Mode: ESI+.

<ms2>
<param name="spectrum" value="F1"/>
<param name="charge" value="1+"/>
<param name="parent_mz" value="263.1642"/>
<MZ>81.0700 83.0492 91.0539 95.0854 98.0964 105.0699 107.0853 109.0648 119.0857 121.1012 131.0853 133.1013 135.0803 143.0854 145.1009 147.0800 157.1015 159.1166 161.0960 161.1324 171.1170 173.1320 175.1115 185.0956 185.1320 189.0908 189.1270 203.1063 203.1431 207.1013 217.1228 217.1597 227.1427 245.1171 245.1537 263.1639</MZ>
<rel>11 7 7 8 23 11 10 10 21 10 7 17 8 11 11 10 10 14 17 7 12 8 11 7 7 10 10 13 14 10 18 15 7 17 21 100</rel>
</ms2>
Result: Neutral losses: H2O to 245.1537, CH2O2 to 217.1597, C2H6O to 217.1228, C2H4O2 to 203.1431. Composition C16H23O3+; not identified further. Confidence 1.00. It comes off at 480 s.

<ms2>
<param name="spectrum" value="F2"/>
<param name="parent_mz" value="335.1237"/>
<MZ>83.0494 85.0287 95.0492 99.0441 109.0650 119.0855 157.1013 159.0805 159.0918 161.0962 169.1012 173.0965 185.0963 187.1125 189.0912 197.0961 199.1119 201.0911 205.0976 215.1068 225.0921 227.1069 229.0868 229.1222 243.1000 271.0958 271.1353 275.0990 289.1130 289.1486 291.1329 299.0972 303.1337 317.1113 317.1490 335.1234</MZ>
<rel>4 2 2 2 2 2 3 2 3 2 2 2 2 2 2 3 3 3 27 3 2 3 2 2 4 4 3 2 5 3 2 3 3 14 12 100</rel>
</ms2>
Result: By mass alone: 169.1012 C13H13+, 159.0918 C10H11N2+, 157.1013 C12H13+, 119.0855 C9H11+, 109.0650 C7H9O+, 99.0441 C5H7O2+, 95.0492 C6H7O+, 83.0494 C5H7O+. No formula scored well. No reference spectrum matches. It comes off at 198 s.

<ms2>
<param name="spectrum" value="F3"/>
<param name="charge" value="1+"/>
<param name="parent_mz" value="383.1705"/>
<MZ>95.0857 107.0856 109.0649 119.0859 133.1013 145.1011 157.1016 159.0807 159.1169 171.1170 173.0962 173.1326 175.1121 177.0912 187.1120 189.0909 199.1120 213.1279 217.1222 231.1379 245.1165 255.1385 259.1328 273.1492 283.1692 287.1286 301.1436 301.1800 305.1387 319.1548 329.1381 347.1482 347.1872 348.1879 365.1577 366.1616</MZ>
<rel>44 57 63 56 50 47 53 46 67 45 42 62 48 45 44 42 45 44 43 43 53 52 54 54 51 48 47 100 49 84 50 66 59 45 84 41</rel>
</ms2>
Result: Neutral losses: 3 H2O to 329.1381, CH2O2 + H2O to 319.1548. Fragments: 319.1548 C18H23O5+, 159.1169 C12H15+. C19H27O8+; most likely C19H26O8 as [M+H]+. No structure assigned. Confidence 0.96. It comes off at 384 s.

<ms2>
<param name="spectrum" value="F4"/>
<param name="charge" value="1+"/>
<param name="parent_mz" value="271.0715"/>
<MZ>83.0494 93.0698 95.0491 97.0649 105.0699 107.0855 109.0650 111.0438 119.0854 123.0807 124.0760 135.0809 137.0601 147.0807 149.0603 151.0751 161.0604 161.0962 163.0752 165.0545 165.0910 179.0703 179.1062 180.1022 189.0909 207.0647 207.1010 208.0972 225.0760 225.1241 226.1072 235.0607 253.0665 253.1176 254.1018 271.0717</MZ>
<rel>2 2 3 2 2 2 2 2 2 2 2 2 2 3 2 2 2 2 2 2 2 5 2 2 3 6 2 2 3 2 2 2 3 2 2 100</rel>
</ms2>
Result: By mass alone: 137.0601 C8H9O2+, 135.0809 C9H11O+, 119.0854 C9H11+, 109.0650 C7H9O+, 107.0855 C8H11+, 105.0699 C8H9+, 95.0491 C6H7O+, 93.0698 C7H9+. No formula scored well. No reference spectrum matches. It comes off at 160 s.

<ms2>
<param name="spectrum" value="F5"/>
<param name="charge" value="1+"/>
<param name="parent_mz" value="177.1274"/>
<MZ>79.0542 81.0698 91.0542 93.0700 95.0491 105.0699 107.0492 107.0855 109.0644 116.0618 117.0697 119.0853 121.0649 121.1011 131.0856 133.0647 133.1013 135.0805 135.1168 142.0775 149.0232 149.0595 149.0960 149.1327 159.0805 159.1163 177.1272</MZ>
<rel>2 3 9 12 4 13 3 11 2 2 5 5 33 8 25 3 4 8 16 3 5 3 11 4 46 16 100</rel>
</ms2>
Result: Neutral losses: H2O to 159.1163, C2H2O to 135.1168, C2H6O to 131.0856, C4H8 to 121.0649. Composition C12H17O+; not identified further. Confidence 1.00. It comes off at 491 s.

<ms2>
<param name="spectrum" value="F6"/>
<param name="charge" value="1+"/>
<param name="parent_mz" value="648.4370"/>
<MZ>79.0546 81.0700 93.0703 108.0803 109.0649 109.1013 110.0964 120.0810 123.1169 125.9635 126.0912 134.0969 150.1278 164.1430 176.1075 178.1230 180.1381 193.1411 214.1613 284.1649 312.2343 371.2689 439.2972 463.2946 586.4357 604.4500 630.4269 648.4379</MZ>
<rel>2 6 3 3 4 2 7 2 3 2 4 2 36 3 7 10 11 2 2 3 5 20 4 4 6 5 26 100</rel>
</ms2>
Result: Neutral losses: H2O to 630.4269. By mass alone: 164.1430 C11H18N+, 150.1278 C10H16N+, 126.0912 C7H12NO+, 123.1169 C9H15+, 110.0964 C7H12N+, 109.0649 C7H9O+, 93.0703 C7H9+, 81.0700 C6H9+. Tentative formulas, best first: C39H58N3O5+ (88% of fragment height). Top candidate: [M+H]+ of C39H57N3O5. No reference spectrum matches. It comes off at 498 s.

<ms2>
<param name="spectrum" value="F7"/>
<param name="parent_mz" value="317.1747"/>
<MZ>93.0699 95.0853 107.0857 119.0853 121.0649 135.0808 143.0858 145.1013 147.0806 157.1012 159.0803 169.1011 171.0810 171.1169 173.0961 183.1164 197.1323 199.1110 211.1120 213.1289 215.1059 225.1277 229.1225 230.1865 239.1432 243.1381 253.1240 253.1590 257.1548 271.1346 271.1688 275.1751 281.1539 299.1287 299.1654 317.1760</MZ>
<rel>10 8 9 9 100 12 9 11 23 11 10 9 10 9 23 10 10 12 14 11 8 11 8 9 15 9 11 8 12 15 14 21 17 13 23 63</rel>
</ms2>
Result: Neutral losses: H2O to 299.1654, 2 H2O to 281.1539, CH2O2 to 271.1688, C2H4O2 to 257.1548. Peaks explained: 173.0961 C12H13O+, 147.0806 C10H11O+, 121.0649 C8H9O+. C19H25O4+; most likely C19H24O4 as [M+H]+. No structure assigned. Confidence 0.81. It comes off at 350 s.

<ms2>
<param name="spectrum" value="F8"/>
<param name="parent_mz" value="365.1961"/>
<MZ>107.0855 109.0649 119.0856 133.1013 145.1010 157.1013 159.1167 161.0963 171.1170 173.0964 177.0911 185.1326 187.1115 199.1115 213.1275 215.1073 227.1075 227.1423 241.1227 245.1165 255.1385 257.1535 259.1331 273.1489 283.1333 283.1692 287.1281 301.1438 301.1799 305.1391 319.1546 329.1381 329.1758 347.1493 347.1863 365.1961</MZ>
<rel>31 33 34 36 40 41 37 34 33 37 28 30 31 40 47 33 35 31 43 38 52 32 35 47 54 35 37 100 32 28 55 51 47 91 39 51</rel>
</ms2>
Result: Neutral losses: H2O to 347.1863, 2 H2O to 329.1758, C2H6O to 319.1546, CH2O2 + H2O to 301.1799. Assigned ions: 329.1758 C20H25O4+, 319.1546 C18H23O5+, 301.1438 C18H21O4+, 283.1333 C18H19O3+, 255.1385 C17H19O2+, 213.1275 C15H17O+. C20H29O6+; most likely C20H28O6 as [M+H]+. No structure assigned. Confidence 0.88. It comes off at 359 s.

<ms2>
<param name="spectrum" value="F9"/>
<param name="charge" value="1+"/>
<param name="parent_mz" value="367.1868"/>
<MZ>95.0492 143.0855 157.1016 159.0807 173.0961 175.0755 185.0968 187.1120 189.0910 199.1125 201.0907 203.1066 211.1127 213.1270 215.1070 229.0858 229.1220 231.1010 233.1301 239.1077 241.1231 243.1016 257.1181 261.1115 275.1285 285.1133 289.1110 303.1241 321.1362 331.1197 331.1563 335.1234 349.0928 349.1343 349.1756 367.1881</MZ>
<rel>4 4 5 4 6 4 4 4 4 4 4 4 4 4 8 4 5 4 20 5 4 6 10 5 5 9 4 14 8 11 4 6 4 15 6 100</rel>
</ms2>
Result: Neutral losses: H2O to 349.1756. Best ion formula, uncertain: C18H27N2O6+. A better scan would help confirm this. Confidence 0.78. It comes off at 233 s.

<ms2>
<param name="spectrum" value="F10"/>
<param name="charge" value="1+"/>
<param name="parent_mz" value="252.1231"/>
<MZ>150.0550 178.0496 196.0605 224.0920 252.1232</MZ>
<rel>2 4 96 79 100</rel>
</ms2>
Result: Neutral losses: C2H4 to 224.0920, C4H8 to 196.0605. Fragment formulas: 224.0920 C11H14NO4+, 196.0605 C9H10NO4+, 178.0496 C9H8NO3+. [M+H]+ of C13H17NO4, probably CCOC(=O)c1cc(C(=O)OCC)c(C)nc1C. Confidence 0.73. It comes off at 540 s.
Structure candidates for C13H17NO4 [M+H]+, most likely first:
CCOC(=O)c1cc(C(=O)OCC)c(C)nc1C, p=73%
diethyl 2-ethylpyridine-3,5-dicarboxylate, CCOC(=O)c1cnc(CC)c(C(=O)OCC)c1, p=8%
none of these, p=19%

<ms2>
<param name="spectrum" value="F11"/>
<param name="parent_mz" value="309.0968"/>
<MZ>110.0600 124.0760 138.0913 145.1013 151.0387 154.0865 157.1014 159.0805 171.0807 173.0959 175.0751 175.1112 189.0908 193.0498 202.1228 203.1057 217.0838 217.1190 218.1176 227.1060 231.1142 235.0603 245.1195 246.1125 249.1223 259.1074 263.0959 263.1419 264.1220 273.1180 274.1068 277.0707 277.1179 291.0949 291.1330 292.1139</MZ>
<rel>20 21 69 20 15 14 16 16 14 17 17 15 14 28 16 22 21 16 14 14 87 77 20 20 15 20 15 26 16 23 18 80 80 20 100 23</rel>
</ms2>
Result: Neutral losses: CH4O to 277.0707. Best ion formula, uncertain: C15H17O7+. A better scan would help confirm this. It comes off at 205 s.

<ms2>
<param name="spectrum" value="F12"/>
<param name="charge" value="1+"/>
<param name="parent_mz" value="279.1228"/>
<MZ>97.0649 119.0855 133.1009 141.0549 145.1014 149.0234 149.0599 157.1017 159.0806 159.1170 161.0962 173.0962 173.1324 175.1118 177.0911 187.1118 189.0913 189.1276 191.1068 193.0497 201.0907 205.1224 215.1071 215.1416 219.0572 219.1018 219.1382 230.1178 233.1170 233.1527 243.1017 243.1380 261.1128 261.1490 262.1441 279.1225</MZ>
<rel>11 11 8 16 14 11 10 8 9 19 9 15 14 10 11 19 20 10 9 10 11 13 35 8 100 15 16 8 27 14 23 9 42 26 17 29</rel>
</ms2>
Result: Neutral losses: H2O to 261.1128, 2 H2O to 243.1017, CH2O2 to 233.1170, CH2O2 + H2O to 215.1071. Composition C15H19O5+; not identified further. A better scan would help confirm this. Confidence 0.97. It comes off at 388 s.

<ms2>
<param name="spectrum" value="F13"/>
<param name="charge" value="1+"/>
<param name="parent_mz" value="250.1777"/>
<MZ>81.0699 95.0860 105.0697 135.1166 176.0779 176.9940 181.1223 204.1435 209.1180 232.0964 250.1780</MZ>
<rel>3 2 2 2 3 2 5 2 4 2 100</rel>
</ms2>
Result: [M+Na]+ of C13H25NO2; a weak lead is 13-aminotridec-8-enoic acid, NCCCCC=CCCCCCCC(=O)O or something close to it. Likely class: Fatty Acyls. Another ion of the same compound would help confirm this. Confidence 0.62. It comes off at 494 s.

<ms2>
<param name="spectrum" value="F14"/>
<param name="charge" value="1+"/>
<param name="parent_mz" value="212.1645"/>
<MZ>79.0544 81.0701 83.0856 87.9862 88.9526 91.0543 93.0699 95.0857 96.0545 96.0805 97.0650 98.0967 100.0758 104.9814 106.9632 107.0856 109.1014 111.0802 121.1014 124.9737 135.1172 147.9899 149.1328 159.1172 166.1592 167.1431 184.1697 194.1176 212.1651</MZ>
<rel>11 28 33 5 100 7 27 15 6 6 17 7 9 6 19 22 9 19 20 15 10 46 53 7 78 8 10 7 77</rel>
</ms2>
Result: Neutral losses: CO to 184.1697, CH2O2 to 166.1592, C3H9NO2 to 121.1014. Fragments: 166.1592 C11H20N+, 149.1328 C11H17+, 83.0856 C6H11+. Composition C12H22NO2+; not identified further. Confidence 1.00. It comes off at 501 s.
Structure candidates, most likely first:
azacyclotridecane-2,13-dione, O=C1CCCCCCCCCCC(=O)N1 as [M+H]+, p=16%
12-amino-12-oxododecanoic acid, NC(=O)CCCCCCCCCCC(=O)O as [M+H-H2O]+ (in silico), p=9%
none of these, p=75%

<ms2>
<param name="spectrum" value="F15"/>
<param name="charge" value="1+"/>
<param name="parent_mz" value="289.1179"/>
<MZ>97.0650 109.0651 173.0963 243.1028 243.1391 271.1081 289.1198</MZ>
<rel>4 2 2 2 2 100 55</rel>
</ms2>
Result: Neutral losses: H2O to 271.1081. C15H17N2O4+; most likely C15H16N2O4 as [M+H]+. No structure assigned. A better scan would help confirm this. Confidence 0.81. It comes off at 221 s.

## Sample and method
Source given for the study: environmental samples
Instrument: Q Exactive
Method: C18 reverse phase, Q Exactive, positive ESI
Extract: solid phase extraction (PPL), methanol
Material: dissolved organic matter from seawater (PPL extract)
Study: Lab ETNP 2017 and 2018
Tags: DOM, marine metabolomes
